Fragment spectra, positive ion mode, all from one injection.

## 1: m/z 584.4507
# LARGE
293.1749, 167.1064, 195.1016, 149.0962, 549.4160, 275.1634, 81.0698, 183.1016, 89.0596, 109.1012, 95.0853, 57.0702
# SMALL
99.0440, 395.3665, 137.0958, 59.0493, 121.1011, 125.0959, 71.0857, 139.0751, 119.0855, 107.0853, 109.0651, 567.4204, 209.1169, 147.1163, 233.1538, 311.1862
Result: Best ion formula, uncertain: C33H62NO7+. (p = 0.58). Elutes at 560 s.

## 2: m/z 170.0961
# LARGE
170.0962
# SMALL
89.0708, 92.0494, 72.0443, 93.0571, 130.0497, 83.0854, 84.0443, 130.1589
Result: Losses from the precursor: C6H6 to 92.0494. The ion is C12H12N+. Possibly formed in the source. Elutes at 562 s.

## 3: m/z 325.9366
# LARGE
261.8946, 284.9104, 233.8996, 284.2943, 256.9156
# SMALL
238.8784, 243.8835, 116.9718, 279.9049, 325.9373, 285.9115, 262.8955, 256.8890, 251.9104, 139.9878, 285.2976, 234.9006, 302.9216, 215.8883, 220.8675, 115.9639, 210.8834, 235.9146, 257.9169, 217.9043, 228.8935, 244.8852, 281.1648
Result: Reads as inorganic or metal-containing ion. (p = 0.80). Elutes at 563 s.

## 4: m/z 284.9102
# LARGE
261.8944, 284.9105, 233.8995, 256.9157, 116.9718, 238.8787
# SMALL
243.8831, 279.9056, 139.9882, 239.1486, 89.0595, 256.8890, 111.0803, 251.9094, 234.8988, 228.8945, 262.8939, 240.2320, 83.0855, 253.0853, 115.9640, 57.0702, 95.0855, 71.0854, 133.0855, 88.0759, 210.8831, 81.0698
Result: Reads as inorganic or metal-containing ion. (p = 0.80). Elutes at 563 s.

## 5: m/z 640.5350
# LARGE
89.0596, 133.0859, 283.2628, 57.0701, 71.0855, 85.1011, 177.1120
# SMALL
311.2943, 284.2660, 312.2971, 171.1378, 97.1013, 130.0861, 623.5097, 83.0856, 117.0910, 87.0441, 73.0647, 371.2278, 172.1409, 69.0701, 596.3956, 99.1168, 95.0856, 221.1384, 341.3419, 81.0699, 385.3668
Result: [M+NH4]+ of C34H70O9; a weak lead is CCCCCCCCCCCCCCCCCCOCCOCCOCCOCCOCCOCCOCCOCCO or something close to it. Likely class: Organooxygen compounds. (p = 0.58). Elutes at 563 s.
Structure candidates for C34H70O9 [M+NH4]+, most likely first: CCCCCCCCCCCCCCCCCCOCCOCCOCCOCCOCCOCCOCCOCCO 0.58 | other 0.42

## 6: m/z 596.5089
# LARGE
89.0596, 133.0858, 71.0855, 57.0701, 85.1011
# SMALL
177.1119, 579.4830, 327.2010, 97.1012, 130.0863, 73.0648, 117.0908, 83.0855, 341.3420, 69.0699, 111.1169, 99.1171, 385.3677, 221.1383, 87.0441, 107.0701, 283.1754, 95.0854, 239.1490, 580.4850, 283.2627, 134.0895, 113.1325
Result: Losses from the precursor: NH3 to 579.4830. [M+NH4]+ of C32H66O8; a weak lead is CCCCCCCCCCCCCCCCCCOCCOCCOCCOCCOCCOCCOCCO or something close to it. (p = 0.51). Elutes at 564 s.
Structure candidates for C32H66O8 [M+NH4]+, most likely first: CCCCCCCCCCCCCCCCCCOCCOCCOCCOCCOCCOCCOCCO 0.51 | other 0.49

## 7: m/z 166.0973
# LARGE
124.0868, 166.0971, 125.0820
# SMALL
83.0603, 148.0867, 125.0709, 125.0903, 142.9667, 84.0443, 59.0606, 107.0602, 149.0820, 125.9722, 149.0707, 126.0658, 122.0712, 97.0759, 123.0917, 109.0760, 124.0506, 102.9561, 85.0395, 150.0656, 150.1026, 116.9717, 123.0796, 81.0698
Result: Losses from the precursor: C2H2O to 124.0868. Assigned ions: 148.0867 C8H10N3+, 125.0709 C6H9N2O+, 124.0868 C6H10N3+, 83.0603 C4H7N2+. Ion C8H12N3O+, likely [M+H]+ of C8H11N3O; structure open. (p = 0.89). Elutes at 565 s.
Structure candidates for C8H11N3O [M+H]+, most likely first: N-(2,5-dimethylpyrimidin-4-yl)acetamide, CC(=O)Nc1nc(C)ncc1C (in silico) 0.09 | CC(=O)Nc1cnc(C)nc1C (in silico) 0.04 | CC(=O)Nc1nc(C)cnc1C (in silico) 0.04 | other 0.83

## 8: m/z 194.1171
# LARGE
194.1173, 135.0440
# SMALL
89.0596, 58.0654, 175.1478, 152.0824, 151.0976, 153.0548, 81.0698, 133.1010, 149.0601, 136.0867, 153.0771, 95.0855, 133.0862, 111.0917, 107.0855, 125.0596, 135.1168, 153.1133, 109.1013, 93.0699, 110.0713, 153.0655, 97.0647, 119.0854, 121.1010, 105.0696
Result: Losses from the precursor: C2H7N to 149.0601, C3H9N to 135.0440. Ion C11H16NO2+, likely [M+H]+ of C11H15NO2; structure open. (p = 0.82). Elutes at 566 s.

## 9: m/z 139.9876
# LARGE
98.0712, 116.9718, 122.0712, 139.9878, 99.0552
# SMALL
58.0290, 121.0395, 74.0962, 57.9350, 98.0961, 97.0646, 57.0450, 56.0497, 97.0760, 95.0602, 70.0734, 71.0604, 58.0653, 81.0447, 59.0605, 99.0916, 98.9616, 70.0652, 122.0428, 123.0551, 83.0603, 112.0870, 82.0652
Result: No annotation. Elutes at 566 s.

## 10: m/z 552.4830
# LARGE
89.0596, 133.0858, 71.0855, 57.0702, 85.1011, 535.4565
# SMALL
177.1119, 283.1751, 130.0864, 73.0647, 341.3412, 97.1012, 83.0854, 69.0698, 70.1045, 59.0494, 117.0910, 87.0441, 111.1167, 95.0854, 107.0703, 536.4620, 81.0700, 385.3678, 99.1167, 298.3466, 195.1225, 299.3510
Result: Losses from the precursor: NH3 to 535.4565. [M+NH4]+ of C30H62O7; a weak lead is CCCCCCCCCCCCCCCCCCOCCOCCOCCOCCOCCOCCO or something close to it. Likely class: Organooxygen compounds. (p = 0.66). Elutes at 566 s.
Structure candidates for C30H62O7 [M+NH4]+, most likely first: CCCCCCCCCCCCCCCCCCOCCOCCOCCOCCOCCOCCO 0.66 | other 0.34

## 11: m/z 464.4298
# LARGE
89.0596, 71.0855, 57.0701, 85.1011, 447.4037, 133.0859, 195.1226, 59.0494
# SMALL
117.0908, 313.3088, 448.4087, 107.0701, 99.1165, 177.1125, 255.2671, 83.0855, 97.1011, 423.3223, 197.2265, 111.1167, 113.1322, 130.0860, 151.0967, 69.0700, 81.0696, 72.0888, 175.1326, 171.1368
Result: Losses from the precursor: NH3 to 447.4037. [M+NH4]+ of C26H54O5; a weak lead is 2-[2-[2-(2-octadecoxyethoxy)ethoxy]ethoxy]ethanol, CCCCCCCCCCCCCCCCCCOCCOCCOCCOCCO or something close to it. Likely class: Organooxygen compounds. (p = 0.52). Elutes at 567 s.
Structure candidates for C26H54O5 [M+NH4]+, most likely first: 2-[2-[2-(2-octadecoxyethoxy)ethoxy]ethoxy]ethanol, CCCCCCCCCCCCCCCCCCOCCOCCOCCOCCO 0.42 | other 0.58

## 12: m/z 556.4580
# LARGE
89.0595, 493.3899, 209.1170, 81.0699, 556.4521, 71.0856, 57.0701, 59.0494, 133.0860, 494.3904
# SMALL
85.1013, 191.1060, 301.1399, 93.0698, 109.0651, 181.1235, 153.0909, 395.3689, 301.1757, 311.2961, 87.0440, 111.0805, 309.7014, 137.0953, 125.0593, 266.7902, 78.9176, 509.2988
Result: Fragments with one fitting formula: 133.0860 C6H13O3+, 93.0698 C7H9+, 89.0595 C4H9O2+, 85.1013 C6H13+, 81.0699 C6H9+, 71.0856 C5H11+, 59.0494 C3H7O+, 57.0701 C4H9+. Elutes at 569 s.

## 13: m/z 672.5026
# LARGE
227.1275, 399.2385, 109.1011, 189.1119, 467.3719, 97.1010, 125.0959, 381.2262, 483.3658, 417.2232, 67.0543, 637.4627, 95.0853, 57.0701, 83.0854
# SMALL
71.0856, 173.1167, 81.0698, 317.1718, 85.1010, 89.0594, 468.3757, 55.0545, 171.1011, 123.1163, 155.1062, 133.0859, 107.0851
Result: Best ion formula, uncertain: C37H70NO9+. Elutes at 569 s.

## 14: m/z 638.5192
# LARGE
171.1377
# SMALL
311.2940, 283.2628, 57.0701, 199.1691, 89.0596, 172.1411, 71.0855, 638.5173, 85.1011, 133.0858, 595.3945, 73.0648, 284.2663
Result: Best ion formula, uncertain: C34H72NO9+. (p = 0.59). Elutes at 569 s.

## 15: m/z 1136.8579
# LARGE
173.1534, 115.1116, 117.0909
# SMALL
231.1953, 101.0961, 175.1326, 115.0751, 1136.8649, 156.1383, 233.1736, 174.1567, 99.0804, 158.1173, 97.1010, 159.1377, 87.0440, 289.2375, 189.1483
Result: Fragments with one fitting formula: 173.1534 C10H21O2+, 156.1383 C9H18NO+, 117.0909 C6H13O2+, 115.1116 C7H15O+, 115.0751 C6H11O2+, 101.0961 C6H13O+. Elutes at 570 s.

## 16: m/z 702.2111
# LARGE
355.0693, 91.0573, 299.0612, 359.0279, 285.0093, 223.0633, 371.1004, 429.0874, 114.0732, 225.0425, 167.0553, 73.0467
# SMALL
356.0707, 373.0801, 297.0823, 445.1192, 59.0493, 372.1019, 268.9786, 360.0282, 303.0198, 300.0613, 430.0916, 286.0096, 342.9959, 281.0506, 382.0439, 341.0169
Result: Reads as siloxane background ion. (p = 0.95). Elutes at 573 s.

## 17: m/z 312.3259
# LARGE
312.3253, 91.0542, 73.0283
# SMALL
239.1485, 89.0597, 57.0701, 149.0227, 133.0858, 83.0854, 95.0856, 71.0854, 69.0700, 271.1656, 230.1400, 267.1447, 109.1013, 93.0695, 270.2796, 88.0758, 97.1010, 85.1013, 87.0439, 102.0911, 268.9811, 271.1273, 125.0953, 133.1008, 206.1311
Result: Losses from the precursor: C3H6 to 270.2796. The ion is C20H42NO+. Possibly formed in the source. Elutes at 573 s.

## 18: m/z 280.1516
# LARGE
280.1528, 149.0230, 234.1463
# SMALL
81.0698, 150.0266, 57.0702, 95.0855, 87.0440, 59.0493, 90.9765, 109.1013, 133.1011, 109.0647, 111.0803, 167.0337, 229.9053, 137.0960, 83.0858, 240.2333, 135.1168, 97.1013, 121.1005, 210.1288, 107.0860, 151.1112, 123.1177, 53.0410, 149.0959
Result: Losses from the precursor: CH2O2 to 234.1463. Best ion formula, uncertain: C13H23NNaO4+. Another ion of the same compound would help confirm this. Elutes at 575 s.

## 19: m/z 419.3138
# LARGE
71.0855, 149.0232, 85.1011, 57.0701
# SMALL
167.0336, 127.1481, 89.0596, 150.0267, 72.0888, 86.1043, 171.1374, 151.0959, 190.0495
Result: Ion C26H43O4+, likely [M+H]+ of C26H42O4; structure open. (p = 0.98). Elutes at 576 s.
Structure candidates for C26H42O4 [M+H]+, most likely first: Diisononyl phthalate, CC(C)CCCCCCOC(=O)c1ccccc1C(=O)OCCCCCCC(C)C 0.30 | Bis(3,5,5-trimethylhexyl) phthalate, CC(CCOC(=O)c1ccccc1C(=O)OCCC(C)CC(C)(C)C)CC(C)(C)C 0.05 | bis(2,4-dimethylheptyl) benzene-1,2-dicarboxylate, CCCC(C)CC(C)COC(=O)c1ccccc1C(=O)OCC(C)CC(C)CCC 0.03 | other 0.62

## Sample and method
Source given for the study: built environment
Acquired on: Q Exactive
Run details: surface location: water_fountain; setting: office building; extract: 50% ethanol; material: metal surface swab; method: C18 positive ESI Q Exactive Plus
Project: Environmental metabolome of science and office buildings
Keywords: built environment
Repository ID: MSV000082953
